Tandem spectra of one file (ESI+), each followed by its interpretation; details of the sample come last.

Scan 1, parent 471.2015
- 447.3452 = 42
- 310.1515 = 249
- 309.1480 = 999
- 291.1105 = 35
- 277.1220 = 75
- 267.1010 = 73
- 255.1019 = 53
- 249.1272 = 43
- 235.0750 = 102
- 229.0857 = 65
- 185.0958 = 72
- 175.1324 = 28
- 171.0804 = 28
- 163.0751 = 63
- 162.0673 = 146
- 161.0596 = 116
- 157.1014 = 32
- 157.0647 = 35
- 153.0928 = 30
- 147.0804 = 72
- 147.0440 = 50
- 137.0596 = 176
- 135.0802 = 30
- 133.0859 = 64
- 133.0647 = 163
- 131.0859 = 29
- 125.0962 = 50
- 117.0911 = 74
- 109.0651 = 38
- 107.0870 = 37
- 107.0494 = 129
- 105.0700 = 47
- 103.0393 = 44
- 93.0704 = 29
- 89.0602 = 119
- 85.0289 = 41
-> Ion formula probably C26H31O8+. RT 3.6 min.
Peaks: 85.0289 C4H5O2+ | 89.0602 C4H9O2+ | 103.0393 C4H7O3+ | 105.0700 C8H9+ | 107.0494 C7H7O+ | 117.0911 C6H13O2+ | 125.0962 C8H13O+ | 133.0647 C9H9O+ | 137.0596 C8H9O2+ | 147.0440 C9H7O2+ | 147.0804 C10H11O+ | 161.0596 C10H9O2+ | 162.0673 C10H10O2+• | 163.0751 C10H11O2+ | 185.0958 C13H13O+ | 229.0857 C14H13O3+ | 235.0750 C16H11O2+ | 249.1272 C18H17O+ | 255.1019 C16H15O3+ | 267.1010 C17H15O3+ | 277.1220 C19H17O2+ | 309.1480 C20H21O3+

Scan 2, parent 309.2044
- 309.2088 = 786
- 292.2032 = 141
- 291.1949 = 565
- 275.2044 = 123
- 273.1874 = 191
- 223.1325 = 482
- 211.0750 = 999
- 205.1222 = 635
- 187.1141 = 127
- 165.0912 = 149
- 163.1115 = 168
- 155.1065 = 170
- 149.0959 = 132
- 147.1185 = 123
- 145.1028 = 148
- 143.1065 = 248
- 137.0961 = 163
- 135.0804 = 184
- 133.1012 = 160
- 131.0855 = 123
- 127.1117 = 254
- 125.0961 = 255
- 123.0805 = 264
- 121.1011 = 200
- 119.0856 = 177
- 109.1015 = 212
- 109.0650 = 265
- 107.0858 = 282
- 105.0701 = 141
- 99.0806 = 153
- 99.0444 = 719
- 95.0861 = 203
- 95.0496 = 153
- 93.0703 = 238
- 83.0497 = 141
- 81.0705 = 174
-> Neutral losses: H2O to 291.1949. By mass alone: 131.0855 C10H11+, 123.0805 C8H11O+, 121.1011 C9H13+, 119.0856 C9H11+, 109.1015 C8H13+, 109.0650 C7H9O+, 107.0858 C8H11+, 105.0701 C8H9+, 99.0806 C6H11O+, 99.0444 C5H7O2+, 95.0861 C7H11+, 95.0496 C6H7O+, 93.0703 C7H9+, 83.0497 C5H7O+, 81.0705 C6H9+. RT 3.7 min.

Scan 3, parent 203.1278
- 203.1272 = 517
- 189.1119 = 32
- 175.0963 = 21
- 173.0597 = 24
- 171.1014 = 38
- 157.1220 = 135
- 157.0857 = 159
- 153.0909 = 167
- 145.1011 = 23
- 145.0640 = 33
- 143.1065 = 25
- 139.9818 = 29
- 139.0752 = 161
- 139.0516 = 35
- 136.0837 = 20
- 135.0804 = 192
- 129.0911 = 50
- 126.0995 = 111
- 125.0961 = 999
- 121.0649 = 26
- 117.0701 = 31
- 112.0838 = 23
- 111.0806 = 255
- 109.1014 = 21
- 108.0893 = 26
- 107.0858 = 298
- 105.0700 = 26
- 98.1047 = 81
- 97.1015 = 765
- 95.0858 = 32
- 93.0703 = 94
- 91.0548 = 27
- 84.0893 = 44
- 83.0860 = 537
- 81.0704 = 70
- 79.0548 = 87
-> [M+H]+ of C10H18O4; best candidate, uncertain: COC(=O)CCCCCCCC(=O)O. RT 3.6 min.
Peaks: 79.0548 C6H7+ | 81.0704 C6H9+ | 83.0860 C6H11+ | 93.0703 C7H9+ | 97.1015 C7H13+ | 107.0858 C8H11+ loss of C2H8O4 | 111.0806 C7H11O+ loss of C3H8O3 | 125.0961 C8H13O+ loss of C2H6O3 | 129.0911 C7H13O2+ loss of C3H6O2 | 135.0804 C9H11O+ loss of CH8O3 | 139.0752 C8H11O2+ loss of C2H8O2 | 153.0909 C9H13O2+ loss of CH6O2 | 157.0857 C8H13O3+ loss of C2H6O | 157.1220 C9H17O2+ loss of CH2O2 | 203.1272 precursor
Possible structures for C10H18O4 [M+H]+ (probability): COC(=O)CCCCCCCC(=O)O: 0.63 | Sebacic acid, O=C(O)CCCCCCCCC(=O)O: 0.09 | something else: 0.28

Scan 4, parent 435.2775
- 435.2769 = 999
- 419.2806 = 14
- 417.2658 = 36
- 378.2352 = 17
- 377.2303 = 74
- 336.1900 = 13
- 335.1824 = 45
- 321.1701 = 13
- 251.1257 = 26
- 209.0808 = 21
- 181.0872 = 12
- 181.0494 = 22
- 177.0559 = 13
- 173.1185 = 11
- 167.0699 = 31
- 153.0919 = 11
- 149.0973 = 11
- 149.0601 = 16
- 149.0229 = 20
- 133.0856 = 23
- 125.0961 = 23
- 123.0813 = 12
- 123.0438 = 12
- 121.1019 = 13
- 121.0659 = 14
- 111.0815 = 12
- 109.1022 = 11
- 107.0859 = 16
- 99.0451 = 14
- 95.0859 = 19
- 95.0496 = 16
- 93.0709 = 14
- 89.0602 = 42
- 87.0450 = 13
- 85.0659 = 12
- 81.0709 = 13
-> By mass alone: 153.0919 C9H13O2+, 123.0813 C8H11O+, 121.1019 C9H13+, 107.0859 C8H11+, 95.0859 C7H11+, 95.0496 C6H7O+, 89.0602 C4H9O2+. Often a marker: 89.0602 (polyethylene glycol unit); isomers are possible. RT 3.7 min.

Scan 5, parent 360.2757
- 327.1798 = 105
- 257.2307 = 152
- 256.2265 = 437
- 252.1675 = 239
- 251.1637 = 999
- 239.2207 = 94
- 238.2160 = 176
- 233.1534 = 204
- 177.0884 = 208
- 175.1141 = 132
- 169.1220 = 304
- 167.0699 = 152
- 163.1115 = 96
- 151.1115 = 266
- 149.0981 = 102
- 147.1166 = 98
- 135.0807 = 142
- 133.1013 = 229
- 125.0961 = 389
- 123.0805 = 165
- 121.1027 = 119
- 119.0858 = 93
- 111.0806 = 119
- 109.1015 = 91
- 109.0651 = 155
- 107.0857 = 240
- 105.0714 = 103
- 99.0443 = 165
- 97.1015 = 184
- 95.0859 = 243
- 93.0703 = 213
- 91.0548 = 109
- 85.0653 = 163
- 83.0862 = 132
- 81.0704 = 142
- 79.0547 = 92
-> By mass alone: 147.1166 C11H15+, 135.0807 C9H11O+, 123.0805 C8H11O+, 119.0858 C9H11+, 111.0806 C7H11O+, 109.1015 C8H13+, 109.0651 C7H9O+, 107.0857 C8H11+, 99.0443 C5H7O2+, 97.1015 C7H13+, 95.0859 C7H11+, 93.0703 C7H9+, 91.0548 C7H7+, 85.0653 C5H9O+, 83.0862 C6H11+, 81.0704 C6H9+, 79.0547 C6H7+. Ranked ion formulas (unconfirmed): C19H38NO5+ 0.20. RT 3.6 min.

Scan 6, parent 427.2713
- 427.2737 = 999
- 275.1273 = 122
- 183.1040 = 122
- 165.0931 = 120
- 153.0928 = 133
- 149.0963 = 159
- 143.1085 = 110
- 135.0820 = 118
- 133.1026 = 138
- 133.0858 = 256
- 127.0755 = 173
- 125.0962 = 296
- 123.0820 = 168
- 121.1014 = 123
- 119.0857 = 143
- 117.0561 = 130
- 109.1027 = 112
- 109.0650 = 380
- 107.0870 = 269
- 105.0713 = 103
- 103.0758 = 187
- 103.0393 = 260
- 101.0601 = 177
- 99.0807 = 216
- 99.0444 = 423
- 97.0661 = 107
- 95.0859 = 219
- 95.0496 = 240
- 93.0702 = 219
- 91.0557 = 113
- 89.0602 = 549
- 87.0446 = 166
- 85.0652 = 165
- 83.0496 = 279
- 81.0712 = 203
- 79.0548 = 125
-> By mass alone: 149.0963 C10H13O+, 127.0755 C7H11O2+, 125.0962 C8H13O+, 121.1014 C9H13+, 119.0857 C9H11+, 109.0650 C7H9O+, 103.0758 C5H11O2+, 103.0393 C4H7O3+, 101.0601 C5H9O2+, 99.0807 C6H11O+, 99.0444 C5H7O2+, 95.0859 C7H11+, 95.0496 C6H7O+, 93.0702 C7H9+, 89.0602 C4H9O2+, 87.0446 C4H7O2+, 85.0652 C5H9O+, 83.0496 C5H7O+, 79.0548 C6H7+. Often a marker: 89.0602 (polyethylene glycol unit); isomers are possible. RT 3.7 min.

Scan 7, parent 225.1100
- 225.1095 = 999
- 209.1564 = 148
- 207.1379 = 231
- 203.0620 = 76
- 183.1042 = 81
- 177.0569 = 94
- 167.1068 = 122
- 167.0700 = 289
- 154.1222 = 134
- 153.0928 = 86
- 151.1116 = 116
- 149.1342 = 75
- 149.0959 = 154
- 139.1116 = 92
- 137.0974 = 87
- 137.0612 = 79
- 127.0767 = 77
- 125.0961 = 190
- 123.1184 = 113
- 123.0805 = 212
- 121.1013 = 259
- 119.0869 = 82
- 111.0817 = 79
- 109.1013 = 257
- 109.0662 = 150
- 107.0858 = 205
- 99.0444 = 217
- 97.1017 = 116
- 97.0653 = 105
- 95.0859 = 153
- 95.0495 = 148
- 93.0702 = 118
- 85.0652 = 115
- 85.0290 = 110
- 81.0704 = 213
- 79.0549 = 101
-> By mass alone: 109.1013 C8H13+, 99.0444 C5H7O2+, 97.1017 C7H13+, 97.0653 C6H9O+, 95.0859 C7H11+, 85.0652 C5H9O+, 85.0290 C4H5O2+, 81.0704 C6H9+. RT 3.6 min.

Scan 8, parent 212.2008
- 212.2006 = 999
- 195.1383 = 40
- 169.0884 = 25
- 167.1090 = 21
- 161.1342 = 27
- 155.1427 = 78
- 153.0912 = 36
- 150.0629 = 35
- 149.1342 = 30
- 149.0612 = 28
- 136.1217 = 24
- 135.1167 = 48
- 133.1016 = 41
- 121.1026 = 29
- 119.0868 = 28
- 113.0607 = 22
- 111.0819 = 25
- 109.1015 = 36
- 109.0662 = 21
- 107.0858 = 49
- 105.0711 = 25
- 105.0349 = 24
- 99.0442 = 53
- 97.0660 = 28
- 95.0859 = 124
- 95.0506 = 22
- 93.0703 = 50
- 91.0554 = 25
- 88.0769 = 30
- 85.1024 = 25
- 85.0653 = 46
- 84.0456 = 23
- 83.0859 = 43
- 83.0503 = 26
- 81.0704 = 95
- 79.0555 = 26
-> The ion is C13H26NO+. RT 3.7 min.

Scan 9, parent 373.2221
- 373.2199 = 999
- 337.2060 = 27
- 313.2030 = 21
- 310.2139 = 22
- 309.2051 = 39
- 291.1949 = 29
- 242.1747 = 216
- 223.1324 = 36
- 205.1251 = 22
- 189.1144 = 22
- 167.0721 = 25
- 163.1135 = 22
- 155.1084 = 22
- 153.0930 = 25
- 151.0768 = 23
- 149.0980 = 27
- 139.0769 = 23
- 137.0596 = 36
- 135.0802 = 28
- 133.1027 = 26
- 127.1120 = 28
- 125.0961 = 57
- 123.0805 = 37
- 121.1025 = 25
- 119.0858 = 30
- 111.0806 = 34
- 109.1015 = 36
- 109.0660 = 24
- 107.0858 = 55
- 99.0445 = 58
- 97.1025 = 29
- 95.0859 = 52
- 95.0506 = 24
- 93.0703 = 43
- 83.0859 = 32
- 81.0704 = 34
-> By mass alone: 127.1120 C8H15O+, 125.0961 C8H13O+, 123.0805 C8H11O+, 119.0858 C9H11+, 111.0806 C7H11O+, 109.1015 C8H13+, 107.0858 C8H11+, 99.0445 C5H7O2+, 95.0859 C7H11+, 93.0703 C7H9+, 83.0859 C6H11+, 81.0704 C6H9+. Ranked ion formulas (unconfirmed): C20H29N4O3+ 0.11. RT 3.7 min.

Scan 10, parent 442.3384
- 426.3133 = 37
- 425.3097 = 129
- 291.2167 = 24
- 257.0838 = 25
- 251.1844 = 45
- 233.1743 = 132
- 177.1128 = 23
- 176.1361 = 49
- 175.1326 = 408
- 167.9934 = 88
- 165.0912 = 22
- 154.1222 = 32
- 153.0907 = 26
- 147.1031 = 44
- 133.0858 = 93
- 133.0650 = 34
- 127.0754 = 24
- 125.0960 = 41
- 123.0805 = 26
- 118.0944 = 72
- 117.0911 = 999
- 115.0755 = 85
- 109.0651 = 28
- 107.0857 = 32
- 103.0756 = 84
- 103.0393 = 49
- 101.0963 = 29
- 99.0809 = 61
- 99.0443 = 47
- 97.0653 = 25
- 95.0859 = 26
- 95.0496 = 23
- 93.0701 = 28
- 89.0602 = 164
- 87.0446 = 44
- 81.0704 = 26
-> Likely PPG (7), CC(O)COC(C)COC(C)COC(C)COC(C)COC(C)COC(C)CO or a close isomer (C21H44O8, [M+NH4]+). Class: Organooxygen compounds. RT 3.6 min.
Peaks: 87.0446 C4H7O2+ | 89.0602 C4H9O2+ | 99.0443 C5H7O2+ | 99.0809 C6H11O+ | 103.0393 C4H7O3+ | 103.0756 C5H11O2+ | 115.0755 C6H11O2+ | 117.0911 C6H13O2+ | 125.0960 C8H13O+ | 175.1326 C9H19O3+ | 233.1743 C12H25O4+ | 251.1844 C12H27O5+ | 425.3097 C21H45O8+ loss of NH3
Possible structures for C21H44O8 [M+NH4]+ (probability): PPG (7), CC(O)COC(C)COC(C)COC(C)COC(C)COC(C)COC(C)CO: 0.43 | OCCCOCCCOCCCOCCCOCCCOCCCOCCCO: 0.10 | CC(O)COCC(C)OCC(C)OCC(C)OCC(C)OCC(C)OCC(C)O: 0.07 | something else: 0.40

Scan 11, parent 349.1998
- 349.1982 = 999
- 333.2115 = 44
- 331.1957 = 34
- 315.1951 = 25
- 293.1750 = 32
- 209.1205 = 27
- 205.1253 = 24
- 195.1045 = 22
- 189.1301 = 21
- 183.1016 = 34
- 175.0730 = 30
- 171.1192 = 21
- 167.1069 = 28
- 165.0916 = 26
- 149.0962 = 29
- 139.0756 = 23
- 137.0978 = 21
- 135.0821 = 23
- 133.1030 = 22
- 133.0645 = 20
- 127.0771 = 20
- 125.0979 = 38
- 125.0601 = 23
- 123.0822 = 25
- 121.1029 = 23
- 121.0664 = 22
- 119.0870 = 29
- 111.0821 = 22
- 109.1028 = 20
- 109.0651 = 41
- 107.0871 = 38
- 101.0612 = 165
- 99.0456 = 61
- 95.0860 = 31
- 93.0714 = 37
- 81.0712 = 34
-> By mass alone: 165.0916 C10H13O2+, 149.0962 C10H13O+, 125.0601 C7H9O2+, 109.0651 C7H9O+, 95.0860 C7H11+. RT 3.7 min.

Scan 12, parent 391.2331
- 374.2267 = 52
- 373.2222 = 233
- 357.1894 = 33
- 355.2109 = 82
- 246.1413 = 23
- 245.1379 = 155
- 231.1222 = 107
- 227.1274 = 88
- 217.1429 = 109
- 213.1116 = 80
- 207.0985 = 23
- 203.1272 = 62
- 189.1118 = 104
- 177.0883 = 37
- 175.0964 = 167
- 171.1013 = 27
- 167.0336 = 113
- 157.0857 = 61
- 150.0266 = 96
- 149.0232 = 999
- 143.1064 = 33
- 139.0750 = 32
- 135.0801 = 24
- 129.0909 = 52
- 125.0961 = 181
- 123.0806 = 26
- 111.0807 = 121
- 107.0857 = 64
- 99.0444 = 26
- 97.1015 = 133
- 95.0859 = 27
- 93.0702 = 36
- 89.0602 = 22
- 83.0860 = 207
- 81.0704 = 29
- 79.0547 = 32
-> Ion formula probably C19H35O8+. RT 3.6 min.
Peaks: 83.0860 C6H11+ | 97.1015 C7H13+ | 107.0857 C8H11+ | 111.0807 C7H11O+ | 125.0961 C8H13O+ | 129.0909 C7H13O2+ | 149.0232 C8H5O3+ | 157.0857 C8H13O3+ | 167.0336 C8H7O4+ | 175.0964 C8H15O4+ | 189.1118 C9H17O4+ | 203.1272 C10H19O4+ | 213.1116 C11H17O4+ | 217.1429 C11H21O4+ | 227.1274 C12H19O4+ | 231.1222 C11H19O5+ | 245.1379 C12H21O5+ | 355.2109 C19H31O6+ loss of 2 H2O | 373.2222 C19H33O7+ loss of H2O

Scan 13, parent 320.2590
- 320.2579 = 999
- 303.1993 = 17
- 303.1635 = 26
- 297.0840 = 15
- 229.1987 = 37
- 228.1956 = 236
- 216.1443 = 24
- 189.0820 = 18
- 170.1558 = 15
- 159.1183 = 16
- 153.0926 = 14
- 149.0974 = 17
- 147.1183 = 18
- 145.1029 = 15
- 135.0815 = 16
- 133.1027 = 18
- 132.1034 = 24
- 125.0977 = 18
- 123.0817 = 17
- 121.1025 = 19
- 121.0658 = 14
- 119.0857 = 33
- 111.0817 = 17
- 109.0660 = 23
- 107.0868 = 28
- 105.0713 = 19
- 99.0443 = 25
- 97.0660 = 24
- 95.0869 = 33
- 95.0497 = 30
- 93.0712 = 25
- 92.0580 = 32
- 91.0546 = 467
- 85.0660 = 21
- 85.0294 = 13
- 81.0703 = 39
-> Ion C20H34NO2+, likely [M]+ of C20H34NO2; structure open. A better scan would help confirm this. RT 3.6 min.
Peaks: 81.0703 C6H9+ | 91.0546 C7H7+ | 95.0497 C6H7O+ | 99.0443 C5H7O2+ | 119.0857 C9H11+ | 228.1956 C13H26NO2+ loss of C7H8 | 320.2579 precursor
Possible structures for C20H34NO2 [M]+ (probability): C[N+](C)(CCCCCCCCCCC(=O)O)Cc1ccccc1 (in silico): 0.11 | something else: 0.89

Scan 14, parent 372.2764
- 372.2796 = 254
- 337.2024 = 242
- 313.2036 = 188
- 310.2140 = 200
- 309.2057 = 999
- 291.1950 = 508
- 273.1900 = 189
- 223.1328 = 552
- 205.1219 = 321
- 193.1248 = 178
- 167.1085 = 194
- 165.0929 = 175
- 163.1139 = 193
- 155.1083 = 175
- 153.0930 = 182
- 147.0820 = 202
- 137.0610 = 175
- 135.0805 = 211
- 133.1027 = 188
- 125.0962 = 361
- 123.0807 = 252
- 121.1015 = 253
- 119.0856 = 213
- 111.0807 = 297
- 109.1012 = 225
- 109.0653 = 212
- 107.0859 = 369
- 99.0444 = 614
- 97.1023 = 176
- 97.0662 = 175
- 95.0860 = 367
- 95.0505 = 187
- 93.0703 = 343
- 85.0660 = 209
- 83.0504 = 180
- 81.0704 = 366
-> Neutral losses: C3H9N to 313.2036. By mass alone: 135.0805 C9H11O+, 125.0962 C8H13O+, 123.0807 C8H11O+, 121.1015 C9H13+, 119.0856 C9H11+, 111.0807 C7H11O+, 109.1012 C8H13+, 109.0653 C7H9O+, 107.0859 C8H11+, 99.0444 C5H7O2+, 95.0860 C7H11+, 93.0703 C7H9+, 81.0704 C6H9+. RT 3.7 min.

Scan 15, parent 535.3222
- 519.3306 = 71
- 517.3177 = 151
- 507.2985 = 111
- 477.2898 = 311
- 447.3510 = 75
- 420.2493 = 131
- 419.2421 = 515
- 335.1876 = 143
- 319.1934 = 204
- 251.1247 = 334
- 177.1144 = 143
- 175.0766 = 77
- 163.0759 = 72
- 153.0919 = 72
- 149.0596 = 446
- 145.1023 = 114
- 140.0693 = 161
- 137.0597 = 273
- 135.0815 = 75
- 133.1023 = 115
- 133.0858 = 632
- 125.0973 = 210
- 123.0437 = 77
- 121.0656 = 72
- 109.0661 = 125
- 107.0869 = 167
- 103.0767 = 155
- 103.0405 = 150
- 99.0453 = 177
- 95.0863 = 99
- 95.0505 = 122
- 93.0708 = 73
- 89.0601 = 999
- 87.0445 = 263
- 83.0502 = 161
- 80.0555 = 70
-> By mass alone: 153.0919 C9H13O2+, 121.0656 C8H9O+, 95.0863 C7H11+, 89.0601 C4H9O2+, 87.0445 C4H7O2+. Often a marker: 89.0601 (polyethylene glycol unit); isomers are possible. RT 3.6 min.

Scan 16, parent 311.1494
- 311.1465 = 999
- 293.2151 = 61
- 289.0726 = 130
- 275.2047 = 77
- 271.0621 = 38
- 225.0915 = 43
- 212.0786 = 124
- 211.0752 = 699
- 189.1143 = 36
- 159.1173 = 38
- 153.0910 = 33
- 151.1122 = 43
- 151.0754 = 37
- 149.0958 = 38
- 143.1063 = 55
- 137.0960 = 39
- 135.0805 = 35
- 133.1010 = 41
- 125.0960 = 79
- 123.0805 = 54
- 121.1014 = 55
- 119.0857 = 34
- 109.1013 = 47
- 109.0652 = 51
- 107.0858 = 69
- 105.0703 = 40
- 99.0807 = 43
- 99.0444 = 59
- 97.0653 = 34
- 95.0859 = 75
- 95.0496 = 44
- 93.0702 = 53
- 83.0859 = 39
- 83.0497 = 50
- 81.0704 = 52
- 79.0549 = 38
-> By mass alone: 159.1173 C12H15+, 151.1122 C10H15O+, 123.0805 C8H11O+, 121.1014 C9H13+, 109.1013 C8H13+, 109.0652 C7H9O+, 107.0858 C8H11+, 105.0703 C8H9+, 99.0807 C6H11O+, 99.0444 C5H7O2+, 95.0859 C7H11+, 95.0496 C6H7O+, 93.0702 C7H9+, 83.0859 C6H11+, 83.0497 C5H7O+, 81.0704 C6H9+, 79.0549 C6H7+. Ranked ion formulas (unconfirmed): C16H23O6+ 0.26. RT 3.7 min.

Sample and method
Listed for the study as a whole: Homo sapiens, environmental samples
Instrument: Orbitrap (Q-Exactive)
Preparation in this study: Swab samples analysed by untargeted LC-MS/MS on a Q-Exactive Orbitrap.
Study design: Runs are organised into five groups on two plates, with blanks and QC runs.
Material: swab
